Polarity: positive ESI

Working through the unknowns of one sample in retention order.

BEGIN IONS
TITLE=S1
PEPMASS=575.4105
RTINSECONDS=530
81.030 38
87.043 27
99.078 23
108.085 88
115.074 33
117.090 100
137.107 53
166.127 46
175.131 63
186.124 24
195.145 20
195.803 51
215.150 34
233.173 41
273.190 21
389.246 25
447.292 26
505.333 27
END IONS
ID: Low-mass fragments fit 137.107 C8H13N2+.

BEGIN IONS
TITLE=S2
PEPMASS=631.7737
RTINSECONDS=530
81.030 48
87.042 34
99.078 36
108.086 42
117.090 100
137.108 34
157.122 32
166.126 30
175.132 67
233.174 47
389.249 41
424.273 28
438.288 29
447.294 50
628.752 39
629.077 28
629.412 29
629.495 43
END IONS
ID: Low-mass fragments fit 157.122 C9H17O2+.

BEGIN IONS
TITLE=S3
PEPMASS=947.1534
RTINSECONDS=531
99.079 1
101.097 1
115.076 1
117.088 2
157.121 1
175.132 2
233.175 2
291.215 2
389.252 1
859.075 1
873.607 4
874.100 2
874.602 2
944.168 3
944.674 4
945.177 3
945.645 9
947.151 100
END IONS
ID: Low-mass fragments fit 115.076 C6H11O2+, 101.097 C6H13O+.

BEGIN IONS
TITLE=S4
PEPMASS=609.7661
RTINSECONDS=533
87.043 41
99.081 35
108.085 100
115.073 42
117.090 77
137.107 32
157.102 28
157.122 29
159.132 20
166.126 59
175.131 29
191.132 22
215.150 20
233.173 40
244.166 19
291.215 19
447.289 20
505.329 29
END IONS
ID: Low-mass fragments fit 157.122 C9H17O2+, 137.107 C8H13N2+, 99.081 C6H11O+.

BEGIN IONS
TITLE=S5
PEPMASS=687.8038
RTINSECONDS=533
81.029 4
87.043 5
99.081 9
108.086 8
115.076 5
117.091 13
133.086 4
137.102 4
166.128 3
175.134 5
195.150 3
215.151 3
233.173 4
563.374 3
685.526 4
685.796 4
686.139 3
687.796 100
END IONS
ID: Low-mass fragments fit 133.086 C6H13O3+, 117.091 C6H13O2+, 99.081 C6H11O+, 87.043 C4H7O2+. Commonly read as 133.086 (polyethylene glycol unit), though other structures fit.

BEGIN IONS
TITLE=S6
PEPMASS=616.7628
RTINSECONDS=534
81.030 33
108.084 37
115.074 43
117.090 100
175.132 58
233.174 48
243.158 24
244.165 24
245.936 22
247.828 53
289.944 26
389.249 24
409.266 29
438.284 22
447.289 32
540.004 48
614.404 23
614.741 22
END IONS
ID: Reads as inorganic or metal-containing ion. This scan alone may not settle the call. Estimated probability 0.78.

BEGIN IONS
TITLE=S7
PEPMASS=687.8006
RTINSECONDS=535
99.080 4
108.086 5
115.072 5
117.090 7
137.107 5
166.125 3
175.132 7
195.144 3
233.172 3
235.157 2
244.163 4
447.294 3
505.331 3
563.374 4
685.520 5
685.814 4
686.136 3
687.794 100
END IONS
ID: Low-mass fragments fit 137.107 C8H13N2+.

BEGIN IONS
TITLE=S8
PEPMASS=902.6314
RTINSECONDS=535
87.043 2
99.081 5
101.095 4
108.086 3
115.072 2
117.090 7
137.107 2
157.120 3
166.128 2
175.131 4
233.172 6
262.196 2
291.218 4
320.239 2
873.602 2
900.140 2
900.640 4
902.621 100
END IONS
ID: Low-mass fragments fit 137.107 C8H13N2+, 87.043 C4H7O2+.

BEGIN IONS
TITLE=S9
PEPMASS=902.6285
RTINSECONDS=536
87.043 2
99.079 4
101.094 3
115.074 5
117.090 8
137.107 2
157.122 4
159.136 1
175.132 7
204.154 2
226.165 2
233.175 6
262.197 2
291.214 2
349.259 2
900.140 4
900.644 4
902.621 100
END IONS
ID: Low-mass fragments fit 157.122 C9H17O2+, 137.107 C8H13N2+, 87.043 C4H7O2+.

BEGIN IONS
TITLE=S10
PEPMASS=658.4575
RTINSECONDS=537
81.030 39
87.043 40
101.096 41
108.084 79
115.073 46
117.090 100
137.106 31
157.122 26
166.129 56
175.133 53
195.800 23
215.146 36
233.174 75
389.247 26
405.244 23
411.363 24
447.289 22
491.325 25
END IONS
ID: Low-mass fragments fit 157.122 C9H17O2+, 137.106 C8H13N2+.

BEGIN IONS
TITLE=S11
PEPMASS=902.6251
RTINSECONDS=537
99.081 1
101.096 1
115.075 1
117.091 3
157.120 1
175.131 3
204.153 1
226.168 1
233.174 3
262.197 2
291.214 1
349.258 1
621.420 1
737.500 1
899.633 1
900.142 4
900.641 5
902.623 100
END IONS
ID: Low-mass fragments fit 117.091 C6H13O2+, 99.081 C6H11O+.

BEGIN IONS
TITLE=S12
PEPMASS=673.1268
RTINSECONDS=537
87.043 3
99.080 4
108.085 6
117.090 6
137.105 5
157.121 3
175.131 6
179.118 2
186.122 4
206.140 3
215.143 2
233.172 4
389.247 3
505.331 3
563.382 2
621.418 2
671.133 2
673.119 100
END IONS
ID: Low-mass fragments fit 99.080 C6H11O+, 87.043 C4H7O2+.

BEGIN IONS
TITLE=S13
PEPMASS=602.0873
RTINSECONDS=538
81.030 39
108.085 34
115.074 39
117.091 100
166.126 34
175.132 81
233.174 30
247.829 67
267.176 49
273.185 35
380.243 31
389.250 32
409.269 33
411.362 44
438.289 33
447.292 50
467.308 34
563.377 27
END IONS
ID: Low-mass fragments fit 117.091 C6H13O2+.

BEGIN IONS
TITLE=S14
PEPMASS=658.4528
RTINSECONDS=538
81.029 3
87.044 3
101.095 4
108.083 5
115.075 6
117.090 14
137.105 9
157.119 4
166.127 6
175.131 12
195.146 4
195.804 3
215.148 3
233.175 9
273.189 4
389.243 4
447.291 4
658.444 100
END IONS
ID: Low-mass fragments fit 87.044 C4H7O2+.

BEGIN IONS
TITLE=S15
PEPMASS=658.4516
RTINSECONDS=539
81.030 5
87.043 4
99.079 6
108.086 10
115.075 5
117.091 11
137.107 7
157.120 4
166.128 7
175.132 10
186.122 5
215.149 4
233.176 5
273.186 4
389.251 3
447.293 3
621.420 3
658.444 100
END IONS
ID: Low-mass fragments fit 137.107 C8H13N2+, 87.043 C4H7O2+.

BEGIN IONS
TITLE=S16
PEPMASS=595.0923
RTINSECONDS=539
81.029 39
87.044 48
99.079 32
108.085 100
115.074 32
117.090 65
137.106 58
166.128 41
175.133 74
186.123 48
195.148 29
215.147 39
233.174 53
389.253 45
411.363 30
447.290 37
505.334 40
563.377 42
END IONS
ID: Low-mass fragments fit 87.044 C4H7O2+.

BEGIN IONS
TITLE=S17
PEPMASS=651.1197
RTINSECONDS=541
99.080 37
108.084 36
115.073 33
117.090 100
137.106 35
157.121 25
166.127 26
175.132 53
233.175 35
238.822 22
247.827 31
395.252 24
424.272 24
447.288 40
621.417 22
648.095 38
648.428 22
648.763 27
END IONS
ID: Low-mass fragments fit 137.106 C8H13N2+.

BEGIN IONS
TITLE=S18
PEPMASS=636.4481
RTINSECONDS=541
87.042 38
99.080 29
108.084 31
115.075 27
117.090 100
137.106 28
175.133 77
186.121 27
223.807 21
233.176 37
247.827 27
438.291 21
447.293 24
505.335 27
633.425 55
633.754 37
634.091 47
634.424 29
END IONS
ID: Low-mass fragments fit 115.075 C6H11O2+.

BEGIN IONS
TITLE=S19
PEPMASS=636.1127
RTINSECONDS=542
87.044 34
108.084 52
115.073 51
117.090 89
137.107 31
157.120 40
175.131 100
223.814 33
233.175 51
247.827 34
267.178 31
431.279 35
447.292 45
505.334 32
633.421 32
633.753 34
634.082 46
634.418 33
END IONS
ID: Low-mass fragments fit 137.107 C8H13N2+, 87.044 C4H7O2+.

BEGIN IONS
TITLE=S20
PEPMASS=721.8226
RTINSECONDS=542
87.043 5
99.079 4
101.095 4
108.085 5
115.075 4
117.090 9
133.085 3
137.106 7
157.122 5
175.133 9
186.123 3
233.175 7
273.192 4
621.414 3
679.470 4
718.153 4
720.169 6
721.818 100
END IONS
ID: Low-mass fragments fit 157.122 C9H17O2+, 87.043 C4H7O2+.

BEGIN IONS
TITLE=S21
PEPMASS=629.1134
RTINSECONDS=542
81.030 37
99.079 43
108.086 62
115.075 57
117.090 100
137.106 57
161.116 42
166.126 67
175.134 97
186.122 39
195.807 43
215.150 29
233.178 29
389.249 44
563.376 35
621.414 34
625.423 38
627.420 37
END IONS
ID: Low-mass fragments fit 115.075 C6H11O2+.

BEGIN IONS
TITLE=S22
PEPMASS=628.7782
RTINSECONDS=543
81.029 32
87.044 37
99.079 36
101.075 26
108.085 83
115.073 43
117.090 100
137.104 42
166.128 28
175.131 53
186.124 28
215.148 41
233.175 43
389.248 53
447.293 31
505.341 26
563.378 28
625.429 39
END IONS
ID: Low-mass fragments fit 87.044 C4H7O2+.

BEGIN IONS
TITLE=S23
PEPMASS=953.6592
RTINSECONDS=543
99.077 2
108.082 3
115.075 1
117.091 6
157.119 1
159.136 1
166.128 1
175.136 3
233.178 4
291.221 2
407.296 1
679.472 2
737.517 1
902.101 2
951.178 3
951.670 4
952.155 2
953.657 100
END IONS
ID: Low-mass fragments fit 117.091 C6H13O2+, 115.075 C6H11O2+.

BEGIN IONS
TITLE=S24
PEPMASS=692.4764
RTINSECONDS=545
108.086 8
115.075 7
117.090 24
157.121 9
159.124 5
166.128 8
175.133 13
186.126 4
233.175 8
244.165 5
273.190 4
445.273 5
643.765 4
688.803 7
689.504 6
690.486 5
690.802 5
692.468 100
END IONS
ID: Low-mass fragments fit 159.124 C6H15N4O+, 115.075 C6H11O2+.

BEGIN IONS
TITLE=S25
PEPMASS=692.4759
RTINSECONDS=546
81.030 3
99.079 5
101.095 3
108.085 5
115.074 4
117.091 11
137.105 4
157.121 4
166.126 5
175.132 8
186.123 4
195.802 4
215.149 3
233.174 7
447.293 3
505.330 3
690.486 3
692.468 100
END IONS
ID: Low-mass fragments fit 117.091 C6H13O2+.
